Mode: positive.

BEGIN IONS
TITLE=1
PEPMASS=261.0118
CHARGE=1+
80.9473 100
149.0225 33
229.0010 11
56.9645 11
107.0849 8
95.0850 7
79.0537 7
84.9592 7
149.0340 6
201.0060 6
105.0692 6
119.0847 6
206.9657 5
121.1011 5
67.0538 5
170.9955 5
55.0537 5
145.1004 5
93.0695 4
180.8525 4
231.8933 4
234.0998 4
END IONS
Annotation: No confident match or formula. Retention 6.1 min.

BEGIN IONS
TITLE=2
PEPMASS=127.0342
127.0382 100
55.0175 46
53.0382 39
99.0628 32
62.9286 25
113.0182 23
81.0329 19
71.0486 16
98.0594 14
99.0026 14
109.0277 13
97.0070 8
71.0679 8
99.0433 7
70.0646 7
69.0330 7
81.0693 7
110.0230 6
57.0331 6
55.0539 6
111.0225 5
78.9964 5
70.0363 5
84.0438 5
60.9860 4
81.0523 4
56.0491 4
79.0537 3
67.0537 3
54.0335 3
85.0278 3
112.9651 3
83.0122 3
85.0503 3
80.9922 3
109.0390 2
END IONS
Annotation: Mass differences fit C2H4 to 99.0026. Low-mass fragments fit 71.0486 C4H7O+. Retention 6.3 min.

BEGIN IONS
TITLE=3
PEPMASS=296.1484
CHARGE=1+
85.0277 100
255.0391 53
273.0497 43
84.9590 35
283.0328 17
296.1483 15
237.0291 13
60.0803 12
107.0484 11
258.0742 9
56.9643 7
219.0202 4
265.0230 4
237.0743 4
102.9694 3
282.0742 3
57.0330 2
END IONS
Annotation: Best ion formula, uncertain: C15H22NO5+. Some main peaks are unassigned, so the spectrum may be mixed. Retention 6.1 min.

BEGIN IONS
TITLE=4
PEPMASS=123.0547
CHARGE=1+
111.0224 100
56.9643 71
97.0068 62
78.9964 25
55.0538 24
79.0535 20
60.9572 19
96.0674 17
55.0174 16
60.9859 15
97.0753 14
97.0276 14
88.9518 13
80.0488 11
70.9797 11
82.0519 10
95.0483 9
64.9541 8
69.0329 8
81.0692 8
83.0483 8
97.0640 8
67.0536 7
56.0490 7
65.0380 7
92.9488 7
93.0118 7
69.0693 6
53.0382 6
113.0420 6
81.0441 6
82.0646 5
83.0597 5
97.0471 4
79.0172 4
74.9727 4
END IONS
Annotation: The ion is C6H7N2O+. A better scan would help confirm this. Some main peaks are unassigned, so the spectrum may be mixed. Retention 5.9 min.

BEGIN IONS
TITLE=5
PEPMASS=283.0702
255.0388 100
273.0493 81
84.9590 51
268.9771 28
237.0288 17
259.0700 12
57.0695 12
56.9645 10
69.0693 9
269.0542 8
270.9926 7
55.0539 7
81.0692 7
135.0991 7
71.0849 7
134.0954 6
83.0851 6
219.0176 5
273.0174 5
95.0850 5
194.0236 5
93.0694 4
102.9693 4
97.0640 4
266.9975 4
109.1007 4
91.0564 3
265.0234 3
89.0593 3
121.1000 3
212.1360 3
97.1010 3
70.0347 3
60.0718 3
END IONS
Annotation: Likely calcium adduct ion: CaC9H15N4O4+. Retention 6.1 min.

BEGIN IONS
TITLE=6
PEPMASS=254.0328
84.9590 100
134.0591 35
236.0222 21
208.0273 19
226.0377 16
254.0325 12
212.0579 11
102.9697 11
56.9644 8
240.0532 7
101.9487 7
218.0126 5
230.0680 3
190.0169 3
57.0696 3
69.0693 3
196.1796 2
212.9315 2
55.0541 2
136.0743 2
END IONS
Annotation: Likely calcium adduct ion: CaC9H12NO5+. Retention 5.9 min.

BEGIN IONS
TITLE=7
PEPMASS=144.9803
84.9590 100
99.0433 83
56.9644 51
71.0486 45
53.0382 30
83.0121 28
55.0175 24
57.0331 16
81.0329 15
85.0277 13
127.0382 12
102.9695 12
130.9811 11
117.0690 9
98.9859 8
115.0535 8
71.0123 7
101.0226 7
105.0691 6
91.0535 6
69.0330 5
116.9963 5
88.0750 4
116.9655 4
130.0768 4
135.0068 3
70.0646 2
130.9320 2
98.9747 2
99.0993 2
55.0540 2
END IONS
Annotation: Mass differences fit C2H2O to 102.9695, C2H4O2 to 84.9590. Low-mass fragments fit 83.0121 C4H3O2+. Retention 6.2 min.

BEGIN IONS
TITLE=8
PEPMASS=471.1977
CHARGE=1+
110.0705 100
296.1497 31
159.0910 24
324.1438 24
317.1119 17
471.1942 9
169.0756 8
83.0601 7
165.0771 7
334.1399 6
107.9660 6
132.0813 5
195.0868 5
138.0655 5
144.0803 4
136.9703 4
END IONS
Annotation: [M+H]+ of C22H26N6O6; probably NC(Cc1cnc[nH]1)C(=O)NC(Cc1c[nH]c2ccccc12)C(=O)NC(CCC(=O)O)C(=O)O or a near isomer. Class: Polypeptides. Retention 6.0 min.
Possible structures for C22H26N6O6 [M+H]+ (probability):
  NC(Cc1cnc[nH]1)C(=O)NC(Cc1c[nH]c2ccccc12)C(=O)NC(CCC(=O)O)C(=O)O, p=0.76
  something else, p=0.24
Fragment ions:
  83.0601 C4H7N2+
  110.0705 C5H8N3+
  138.0655 C6H8N3O+
  144.0803 C10H10N+
  159.0910 C10H11N2+
  169.0756 C11H9N2+
  195.0868 C8H11N4O2+
  296.1497 C18H20N2O2+•
  317.1119 C16H17N2O5+
  324.1438 C17H18N5O2+
  471.1942 C22H27N6O6+ (precursor)

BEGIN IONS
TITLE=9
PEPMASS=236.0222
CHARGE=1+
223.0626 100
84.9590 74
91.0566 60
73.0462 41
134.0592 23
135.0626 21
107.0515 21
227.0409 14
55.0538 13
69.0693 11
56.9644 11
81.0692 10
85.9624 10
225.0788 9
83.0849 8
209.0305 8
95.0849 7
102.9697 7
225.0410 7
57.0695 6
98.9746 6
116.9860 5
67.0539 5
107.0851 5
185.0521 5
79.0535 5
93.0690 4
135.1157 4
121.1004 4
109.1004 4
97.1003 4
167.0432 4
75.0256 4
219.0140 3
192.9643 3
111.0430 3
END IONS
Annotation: Low-mass fragments fit 81.0692 C6H9+, 69.0693 C5H9+, 67.0539 C5H7+, 57.0695 C4H9+, 55.0538 C4H7+. Retention 5.9 min.

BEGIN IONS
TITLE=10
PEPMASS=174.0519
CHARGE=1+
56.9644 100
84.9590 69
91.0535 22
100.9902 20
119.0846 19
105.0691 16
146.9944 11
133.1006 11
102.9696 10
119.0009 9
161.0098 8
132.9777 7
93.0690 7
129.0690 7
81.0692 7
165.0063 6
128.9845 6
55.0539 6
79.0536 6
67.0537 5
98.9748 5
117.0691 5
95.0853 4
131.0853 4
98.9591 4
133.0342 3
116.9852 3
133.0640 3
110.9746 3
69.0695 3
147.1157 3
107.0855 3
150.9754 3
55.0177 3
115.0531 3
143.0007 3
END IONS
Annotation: Best ion formula, uncertain: C8H9NNaO2+. Some main peaks are unassigned, so the spectrum may be mixed. Retention 5.9 min.

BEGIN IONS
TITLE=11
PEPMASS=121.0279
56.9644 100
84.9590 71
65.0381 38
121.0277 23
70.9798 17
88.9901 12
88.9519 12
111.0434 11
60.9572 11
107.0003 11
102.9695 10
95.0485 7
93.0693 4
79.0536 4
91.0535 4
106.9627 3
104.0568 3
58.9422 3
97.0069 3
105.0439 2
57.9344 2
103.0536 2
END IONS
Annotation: Likely calcium adduct ion: CaCH9N2O2+. Retention 5.8 min.

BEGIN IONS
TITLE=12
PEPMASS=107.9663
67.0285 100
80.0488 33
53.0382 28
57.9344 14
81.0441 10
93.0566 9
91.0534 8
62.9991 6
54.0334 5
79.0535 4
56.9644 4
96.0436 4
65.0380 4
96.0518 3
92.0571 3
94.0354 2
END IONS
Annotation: No confident match or formula. Retention 6.1 min.

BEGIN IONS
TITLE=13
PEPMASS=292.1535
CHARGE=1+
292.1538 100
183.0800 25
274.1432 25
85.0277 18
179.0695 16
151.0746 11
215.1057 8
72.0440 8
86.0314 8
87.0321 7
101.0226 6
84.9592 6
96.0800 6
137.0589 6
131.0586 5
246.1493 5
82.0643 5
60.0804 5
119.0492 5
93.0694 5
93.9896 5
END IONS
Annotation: Ion C16H22NO4+, likely [M+H]+ of C16H21NO4; structure open. Retention 6.0 min.
Fragment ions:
  60.0804 C3H10N+
  72.0440 C3H6NO+
  82.0643 C5H8N+
  85.0277 C4H5O2+
  93.0694 C7H9+
  96.0800 C6H10N+
  101.0226 C4H5O3+
  119.0492 C8H7O+
  137.0589 C8H9O2+
  151.0746 C9H11O2+
  179.0695 C10H11O3+
  183.0800 C13H11O+
  215.1057 C14H15O2+
  292.1538 C16H22NO4+ (precursor)

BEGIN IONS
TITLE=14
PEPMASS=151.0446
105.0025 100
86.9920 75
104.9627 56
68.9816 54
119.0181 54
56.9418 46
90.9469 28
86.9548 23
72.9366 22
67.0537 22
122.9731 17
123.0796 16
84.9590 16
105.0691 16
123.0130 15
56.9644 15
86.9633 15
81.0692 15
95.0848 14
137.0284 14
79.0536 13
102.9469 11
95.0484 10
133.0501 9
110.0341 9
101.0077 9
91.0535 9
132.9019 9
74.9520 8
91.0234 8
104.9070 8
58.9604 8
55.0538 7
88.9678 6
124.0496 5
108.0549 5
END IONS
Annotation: Mass differences fit C2H4 to 123.0130, CH4O to 119.0181, C2H6O to 105.0025. Low-mass fragments fit 105.0691 C8H9+, 91.0535 C7H7+, 79.0536 C6H7+. Retention 6.2 min.

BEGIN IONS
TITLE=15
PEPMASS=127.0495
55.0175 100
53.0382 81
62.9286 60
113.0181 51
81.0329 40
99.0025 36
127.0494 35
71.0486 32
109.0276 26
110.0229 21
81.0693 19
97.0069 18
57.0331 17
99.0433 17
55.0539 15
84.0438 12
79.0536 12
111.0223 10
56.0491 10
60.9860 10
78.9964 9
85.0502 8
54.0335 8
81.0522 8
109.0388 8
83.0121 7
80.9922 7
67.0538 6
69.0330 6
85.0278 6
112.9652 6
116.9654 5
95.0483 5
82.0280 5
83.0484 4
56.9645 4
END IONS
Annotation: The ion is C5H7N2O2+. Retention 6.2 min.

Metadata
Organism: Homo sapiens
Mass spectrometer: Orbitrap Fusion Lumos
Study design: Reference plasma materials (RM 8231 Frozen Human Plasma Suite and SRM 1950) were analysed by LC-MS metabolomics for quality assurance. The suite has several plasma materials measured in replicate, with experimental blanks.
Material: plasma (NIST SRM 1950)
Method: C18 HSS T3, positive mode
Extract: cold ethanol protein precipitation
Study: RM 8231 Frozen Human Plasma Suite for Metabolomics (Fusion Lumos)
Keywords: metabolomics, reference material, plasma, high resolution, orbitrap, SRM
